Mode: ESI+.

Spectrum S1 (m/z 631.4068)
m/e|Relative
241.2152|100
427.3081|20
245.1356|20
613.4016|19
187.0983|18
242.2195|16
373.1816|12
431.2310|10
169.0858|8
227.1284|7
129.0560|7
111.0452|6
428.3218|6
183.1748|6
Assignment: C33H59O11+; most likely C33H58O11 as [M+H]+. No structure assigned. This ion alone may not settle the call. Eluted at 10.0 min.

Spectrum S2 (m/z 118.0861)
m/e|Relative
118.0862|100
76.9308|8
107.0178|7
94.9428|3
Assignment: Ion formula C5H12NO2+; adduct and structure open. Eluted at 10.1 min.

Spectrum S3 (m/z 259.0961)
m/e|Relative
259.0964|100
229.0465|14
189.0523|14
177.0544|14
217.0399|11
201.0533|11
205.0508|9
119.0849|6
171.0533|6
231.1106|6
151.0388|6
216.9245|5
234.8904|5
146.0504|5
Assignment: Main product ions: 205.0508 C11H9O4+, 201.0533 C12H9O3+, 177.0544 C10H9O3+, 119.0849 C9H11+. Ion formula probably C15H15O4+. Eluted at 10.1 min.

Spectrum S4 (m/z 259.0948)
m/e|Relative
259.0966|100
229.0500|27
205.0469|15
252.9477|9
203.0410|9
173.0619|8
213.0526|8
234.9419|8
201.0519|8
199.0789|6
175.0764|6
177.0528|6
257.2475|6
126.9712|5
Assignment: Neutral losses: C2H6O to 213.0526. Ion formula C15H15O4+; adduct and structure open. A better scan would help confirm this. Eluted at 10.1 min.

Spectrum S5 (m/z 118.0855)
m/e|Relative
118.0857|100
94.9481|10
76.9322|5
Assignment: Ion formula C5H12NO2+; adduct and structure open. A better scan would help confirm this. Eluted at 10.1 min.

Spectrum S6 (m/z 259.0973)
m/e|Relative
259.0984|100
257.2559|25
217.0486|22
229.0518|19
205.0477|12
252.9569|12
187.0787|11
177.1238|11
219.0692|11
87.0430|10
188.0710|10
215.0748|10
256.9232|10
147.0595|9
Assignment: Neutral losses: C3H6 to 217.0486. Ion formula C15H15O4+; adduct and structure open. A better scan would help confirm this. Eluted at 10.1 min.

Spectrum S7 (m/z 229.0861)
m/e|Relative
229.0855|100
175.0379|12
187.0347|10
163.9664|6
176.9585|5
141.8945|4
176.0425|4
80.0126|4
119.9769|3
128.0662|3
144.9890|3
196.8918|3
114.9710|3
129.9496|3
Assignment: Ion formula probably C14H13O3+. Eluted at 10.2 min.

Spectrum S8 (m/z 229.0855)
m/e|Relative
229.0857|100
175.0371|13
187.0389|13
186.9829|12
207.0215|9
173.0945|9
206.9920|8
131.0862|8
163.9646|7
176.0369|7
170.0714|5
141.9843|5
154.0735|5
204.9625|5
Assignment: Neutral losses: C3H6 to 187.0389. Fragment formulas: 187.0389 C11H7O3+, 173.0945 C12H13O+, 131.0862 C10H11+. Ion formula probably C14H13O3+. Eluted at 10.2 min.

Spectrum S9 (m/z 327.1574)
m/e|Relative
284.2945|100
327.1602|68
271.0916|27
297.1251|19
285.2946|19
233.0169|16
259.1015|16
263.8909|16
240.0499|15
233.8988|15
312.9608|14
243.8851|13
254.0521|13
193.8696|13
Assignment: Ion formula C20H23O4+; adduct and structure open. A better scan would help confirm this. Much of the strong signal is not assigned to this ion. Eluted at 10.3 min.

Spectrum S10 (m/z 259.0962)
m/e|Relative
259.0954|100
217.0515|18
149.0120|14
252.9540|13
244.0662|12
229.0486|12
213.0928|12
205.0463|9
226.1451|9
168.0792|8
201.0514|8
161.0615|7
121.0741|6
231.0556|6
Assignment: Ion formula probably C15H15O4+. Eluted at 10.3 min.

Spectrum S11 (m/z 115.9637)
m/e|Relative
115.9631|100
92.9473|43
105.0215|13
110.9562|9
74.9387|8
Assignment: Reads as inorganic or metal-containing ion. A better scan would help confirm this. Eluted at 10.3 min.

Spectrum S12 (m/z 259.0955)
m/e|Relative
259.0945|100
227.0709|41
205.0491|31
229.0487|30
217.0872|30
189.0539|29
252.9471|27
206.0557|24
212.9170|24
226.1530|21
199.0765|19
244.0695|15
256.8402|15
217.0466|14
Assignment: Neutral losses: C3H6 to 217.0466. Peaks explained: 229.0487 C13H9O4+, 227.0709 C14H11O3+, 217.0872 C13H13O3+, 205.0491 C11H9O4+, 199.0765 C13H11O2+, 189.0539 C11H9O3+. Ion formula probably C15H15O4+. Eluted at 10.3 min.

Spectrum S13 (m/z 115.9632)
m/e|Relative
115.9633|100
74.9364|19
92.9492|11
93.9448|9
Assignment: Reads as inorganic or metal-containing ion. A better scan would help confirm this. Eluted at 10.3 min.

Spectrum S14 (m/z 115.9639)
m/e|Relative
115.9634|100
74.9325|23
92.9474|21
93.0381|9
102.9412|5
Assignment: Reads as inorganic or metal-containing ion. A better scan would help confirm this. Eluted at 10.4 min.

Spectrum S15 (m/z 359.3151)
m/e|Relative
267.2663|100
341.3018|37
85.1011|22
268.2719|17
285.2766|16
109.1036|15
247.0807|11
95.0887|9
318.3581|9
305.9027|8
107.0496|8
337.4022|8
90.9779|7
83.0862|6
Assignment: Fragment formulas: 341.3018 C21H41O3+, 285.2766 C18H37O2+, 267.2663 C18H35O+, 85.1011 C6H13+. C21H43O4+; most likely C21H42O4 as [M+H]+. No structure assigned. Eluted at 10.4 min.

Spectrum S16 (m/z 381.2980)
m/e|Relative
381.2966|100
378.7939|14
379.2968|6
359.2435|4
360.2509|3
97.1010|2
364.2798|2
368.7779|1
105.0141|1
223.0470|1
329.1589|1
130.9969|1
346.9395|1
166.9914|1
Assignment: Ion formula probably C21H42NaO4+. This ion alone may not settle the call. Eluted at 10.4 min.

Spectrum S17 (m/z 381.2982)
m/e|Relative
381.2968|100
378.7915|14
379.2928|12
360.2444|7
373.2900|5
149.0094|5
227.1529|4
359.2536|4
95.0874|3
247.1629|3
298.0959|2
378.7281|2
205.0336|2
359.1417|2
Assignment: Ion formula C21H42NaO4+; adduct and structure open. This ion alone may not settle the call. Eluted at 10.4 min.

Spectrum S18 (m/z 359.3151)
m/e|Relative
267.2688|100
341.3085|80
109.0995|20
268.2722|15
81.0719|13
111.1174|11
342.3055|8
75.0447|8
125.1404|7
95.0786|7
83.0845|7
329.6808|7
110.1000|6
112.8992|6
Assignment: Main product ions: 267.2688 C18H35O+, 111.1174 C8H15+, 83.0845 C6H11+, 75.0447 C3H7O2+. C21H43O4+; most likely C21H42O4 as [M+H]+. No structure assigned. Eluted at 10.4 min.

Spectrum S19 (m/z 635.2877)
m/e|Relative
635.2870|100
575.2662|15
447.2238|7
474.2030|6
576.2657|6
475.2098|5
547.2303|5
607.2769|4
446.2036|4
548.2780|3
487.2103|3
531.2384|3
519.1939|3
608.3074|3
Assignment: Neutral losses: C2H4O2 to 575.2662. C37H39N4O6+; most likely C37H38N4O6 as [M+H]+. No structure assigned. Class: Tetrapyrroles and derivatives. A better scan would help confirm this. Eluted at 10.5 min.

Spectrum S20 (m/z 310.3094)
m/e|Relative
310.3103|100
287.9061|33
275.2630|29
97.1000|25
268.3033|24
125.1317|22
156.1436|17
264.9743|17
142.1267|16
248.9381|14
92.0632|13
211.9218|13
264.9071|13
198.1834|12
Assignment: Ion formula probably C20H40NO+. A better scan would help confirm this. Eluted at 10.5 min.

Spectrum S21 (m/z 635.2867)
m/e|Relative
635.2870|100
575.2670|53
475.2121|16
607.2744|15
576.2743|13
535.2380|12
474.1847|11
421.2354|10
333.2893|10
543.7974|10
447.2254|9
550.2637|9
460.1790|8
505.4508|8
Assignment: Neutral losses: C2H4O2 to 575.2670. C37H39N4O6+; most likely C37H38N4O6 as [M+H]+. No structure assigned. Class: Tetrapyrroles and derivatives. A better scan would help confirm this. Eluted at 10.5 min.

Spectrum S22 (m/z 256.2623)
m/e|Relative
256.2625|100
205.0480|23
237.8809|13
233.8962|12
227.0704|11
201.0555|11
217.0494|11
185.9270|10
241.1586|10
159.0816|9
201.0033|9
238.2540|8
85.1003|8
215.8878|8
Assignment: Ion formula probably C16H34NO+. A better scan would help confirm this. Eluted at 10.5 min.

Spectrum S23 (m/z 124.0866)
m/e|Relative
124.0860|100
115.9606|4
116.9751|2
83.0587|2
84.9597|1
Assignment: Ion formula C6H10N3+; adduct and structure open. A better scan would help confirm this. Eluted at 10.6 min.

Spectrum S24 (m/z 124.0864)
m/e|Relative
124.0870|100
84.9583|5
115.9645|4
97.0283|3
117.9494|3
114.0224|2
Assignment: Ion formula probably C6H10N3+. A better scan would help confirm this. Eluted at 10.7 min.

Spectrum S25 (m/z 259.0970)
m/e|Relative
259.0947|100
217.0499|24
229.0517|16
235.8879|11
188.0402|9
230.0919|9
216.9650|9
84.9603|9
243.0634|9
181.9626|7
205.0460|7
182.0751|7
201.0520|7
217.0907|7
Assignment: Neutral losses: C3H6 to 217.0499. Peaks explained: 243.0634 C14H11O4+, 217.0499 C12H9O4+. Ion formula probably C15H15O4+. Eluted at 10.7 min.

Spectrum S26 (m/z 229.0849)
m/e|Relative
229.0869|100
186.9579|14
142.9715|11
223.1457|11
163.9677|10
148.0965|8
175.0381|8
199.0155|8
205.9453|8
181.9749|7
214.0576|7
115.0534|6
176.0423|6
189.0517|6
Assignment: Ion formula C14H13O3+; adduct and structure open. A better scan would help confirm this. Eluted at 10.7 min.

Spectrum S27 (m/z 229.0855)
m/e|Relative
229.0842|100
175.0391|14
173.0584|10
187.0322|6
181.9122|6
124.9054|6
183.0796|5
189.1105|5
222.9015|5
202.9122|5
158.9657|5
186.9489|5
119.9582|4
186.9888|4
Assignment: Neutral losses: CH2O2 to 183.0796. Peaks explained: 183.0796 C13H11O+, 175.0391 C10H7O3+, 173.0584 C11H9O2+. Ion formula probably C14H13O3+. Eluted at 10.8 min.

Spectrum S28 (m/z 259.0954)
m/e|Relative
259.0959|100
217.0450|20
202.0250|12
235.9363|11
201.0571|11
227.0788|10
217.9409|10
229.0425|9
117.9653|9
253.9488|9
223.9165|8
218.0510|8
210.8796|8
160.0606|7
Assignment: Ion formula C15H15O4+; adduct and structure open. A better scan would help confirm this. Eluted at 10.8 min.

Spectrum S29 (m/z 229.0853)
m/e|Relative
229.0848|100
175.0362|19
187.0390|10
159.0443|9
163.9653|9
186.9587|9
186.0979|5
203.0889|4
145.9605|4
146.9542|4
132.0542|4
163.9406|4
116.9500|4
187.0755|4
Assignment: Neutral losses: C2H2O to 187.0755, C3H6 to 187.0390. Ion formula C14H13O3+; adduct and structure open. A better scan would help confirm this. Eluted at 10.8 min.

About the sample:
Species: Citrus sinensis
Instrument: maXis 4G
Preparation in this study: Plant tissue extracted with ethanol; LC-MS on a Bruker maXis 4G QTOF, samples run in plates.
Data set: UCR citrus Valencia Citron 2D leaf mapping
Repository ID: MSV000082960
